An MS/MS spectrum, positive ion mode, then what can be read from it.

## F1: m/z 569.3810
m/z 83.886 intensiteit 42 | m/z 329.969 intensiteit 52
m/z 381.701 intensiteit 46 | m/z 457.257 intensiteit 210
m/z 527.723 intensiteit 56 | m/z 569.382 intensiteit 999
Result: Tentative composition C33H54NaO6+. Confidence 0.64. It comes off at 10.2 min.
Peak assignments: 569.382 C33H54NaO6+ (precursor); 457.257 C25H38NaO6+
Ranked candidates for C33H54O6 [M+Na]+: Tris(2-ethylhexyl)trimellitate, CCCCC(CC)COC(=O)c1ccc(C(=O)OCC(CC)CCCC)c(C(=O)OCC(CC)CCCC)c1 0.40; trioctan-2-yl benzene-1,2,4-tricarboxylate, CCCCCCC(C)OC(=O)c1ccc(C(=O)OC(C)CCCCCC)c(C(=O)OC(C)CCCCCC)c1 0.06; trioctyl benzene-1,2,4-tricarboxylate, CCCCCCCCOC(=O)c1ccc(C(=O)OCCCCCCCC)c(C(=O)OCCCCCCCC)c1 0.06; tris(6-methylheptyl) benzene-1,2,4-tricarboxylate, CC(C)CCCCCOC(=O)c1ccc(C(=O)OCCCCCC(C)C)c(C(=O)OCCCCCC(C)C)c1 0.03; something else 0.45

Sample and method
Species: Mus musculus
MS platform: Q Exactive
Strain: C57BL/6N
Extract: methanol-water (4:1)
Method: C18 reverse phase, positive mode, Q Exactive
Treatment: sleep deprivation
Material: serum
Project: ONR Primary - plasma
